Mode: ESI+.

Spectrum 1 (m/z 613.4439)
355.070 34
427.282 999 C25H40NaO4+
428.285 270
429.290 40
445.293 60
613.444 998 precursor
Call: Ion C36H62NaO6+, likely [M+Na]+ of C36H62O6; structure open. Likely class: Steroids and steroid derivatives. Another ion of the same compound would help confirm this. Confidence 0.80. Elutes at 325 s.

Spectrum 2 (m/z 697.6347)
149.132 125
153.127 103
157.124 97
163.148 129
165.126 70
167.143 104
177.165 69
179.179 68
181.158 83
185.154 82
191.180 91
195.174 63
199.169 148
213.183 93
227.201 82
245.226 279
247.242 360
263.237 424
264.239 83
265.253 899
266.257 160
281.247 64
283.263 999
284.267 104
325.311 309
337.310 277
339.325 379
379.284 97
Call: Candidate ion formulas, none certain: C43H85O6+ (83% of fragment height). The first would be C43H84O6 as [M+H]+. If C43H85O6+: assigned ions: 379.284 C23H39O4+, 339.325 C22H43O2+, 337.310 C22H41O2+, 325.311 C21H41O2+, 283.263 C18H35O2+, 281.247 C18H33O2+, 265.253 C18H33O+, 263.237 C18H31O+, 247.242 C18H31+, 245.226 C18H29+, 227.201 C14H27O2+, 199.169 C12H23O2+, 195.174 C13H23O+, 191.180 C14H23+, 185.154 C11H21O2+, 181.158 C12H21O+, 179.179 C13H23+, 167.143 C11H19O+, 163.148 C12H19+, 153.127 C10H17O+, 149.132 C11H17+. Elutes at 303 s.

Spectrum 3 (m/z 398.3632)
153.128 32
156.141 39
177.162 253
178.167 35
195.173 215 C13H23O+
196.178 40
209.077 54
212.201 999 C13H26NO+
213.204 151
230.211 97 C13H28NO2+
Call: Ion C24H48NO3+, likely [M+H]+ of C24H47NO3; structure open. Confidence 0.85. Elutes at 326 s.

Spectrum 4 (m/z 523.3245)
159.065 54 C7H11O4+
181.047 36 C7H10NaO4+
265.253 27
365.267 164 C20H38NaO4+
366.270 37
381.300 153 C23H41O4+
382.303 41
403.282 128 C23H40NaO4+
404.286 33
463.303 849 C25H44NaO6+ (C2H4O2 lost)
464.307 232
465.309 40
523.325 999 precursor
Call: Tentatively 2,3-diacetyloxypropyl 12-acetyloxyoctadecanoate, CCCCCCC(CCCCCCCCCCC(=O)OCC(COC(C)=O)OC(C)=O)OC(C)=O or a related isomer (C27H48O8, [M+Na]+). Confidence 0.52. Elutes at 307 s.
Ranked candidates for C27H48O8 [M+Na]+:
- 2,3-diacetyloxypropyl 12-acetyloxyoctadecanoate, CCCCCCC(CCCCCCCCCCC(=O)OCC(COC(C)=O)OC(C)=O)OC(C)=O 0.37
- 1,3-diacetyloxypropan-2-yl 12-acetyloxyoctadecanoate, CCCCCCC(CCCCCCCCCCC(=O)OC(COC(C)=O)COC(C)=O)OC(C)=O 0.07
- CCCCCCCC(CCCCCCCCCC(=O)OCC(COC(C)=O)OC(C)=O)OC(C)=O 0.06
- 2,3-diacetyloxypropyl 3-acetyloxyoctadecanoate, CCCCCCCCCCCCCCCC(CC(=O)OCC(COC(C)=O)OC(C)=O)OC(C)=O 0.03
- not listed 0.47

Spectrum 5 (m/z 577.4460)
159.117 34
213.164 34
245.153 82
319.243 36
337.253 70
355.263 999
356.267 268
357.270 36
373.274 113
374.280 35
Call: Ion formula C35H61O6+; adduct and structure open. Much of the strong signal is not assigned to this ion. Elutes at 297 s.

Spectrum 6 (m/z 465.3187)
149.129 29
161.130 19
163.072 25 C8H12NaO2+
165.090 21 C10H13O2+
227.202 24
236.046 26
237.103 20
263.201 18 C17H27O2+
265.105 22 C12H18NaO5+
279.157 200 C14H24NaO4+
323.219 95 C17H32NaO4+
324.221 21
325.230 20
351.250 158 C19H36NaO4+
352.257 20
462.405 27
463.299 26
463.338 53
465.320 999 precursor
Call: Ion formula probably C25H46NaO6+. This scan alone may not settle the call. Confidence 0.70. Elutes at 314 s.

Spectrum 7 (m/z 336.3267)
147.116 518 C11H15+
149.132 786 C11H17+
151.111 108
151.149 282
153.129 244
154.123 160 C9H16NO+
156.138 235 C9H18NO+
161.133 416 C12H17+
163.148 382 C12H19+
165.125 95
170.155 173
175.148 210 C13H19+
177.162 210
179.177 94
189.162 226
191.178 191
203.178 112
205.197 110
221.190 92 C15H25O+
221.227 111 C16H29+
235.206 95 C16H27O+
240.236 110
247.238 156
294.313 92
301.291 271
319.299 999 C22H39O+ (NH3 lost)
320.307 163
336.327 242 precursor
Call: Ion C22H42NO+, likely [M+H]+ of C22H41NO; structure open. Confidence 0.82. Elutes at 316 s.

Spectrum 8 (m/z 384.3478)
156.174 46 C10H22N+
163.148 396 C12H19+
164.152 71
181.159 362 C12H21O+
182.163 68
198.186 999 C12H24NO+
199.188 115
216.197 97
Call: Tentatively 12-(undecanoylamino)dodecanoic acid, CCCCCCCCCCC(=O)NCCCCCCCCCCCC(=O)O or a related isomer (C23H45NO3, [M+H]+). Likely class: Fatty Acyls. Confidence 0.51. Elutes at 319 s.
Ranked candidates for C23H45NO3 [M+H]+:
- 12-(undecanoylamino)dodecanoic acid, CCCCCCCCCCC(=O)NCCCCCCCCCCCC(=O)O 0.41
- not listed 0.59

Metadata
Acquired on: maXis
Study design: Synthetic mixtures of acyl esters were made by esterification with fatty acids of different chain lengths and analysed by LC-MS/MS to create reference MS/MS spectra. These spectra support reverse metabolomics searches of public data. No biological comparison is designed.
Method: LC-MS/MS, maXis Q-ToF, positive mode
Material: synthetic acyl ester mixture with fatty acid C11:0
Run type: standard
Study: Synthetic mixtures of acyl esters
Keywords: acyl esters, lipid
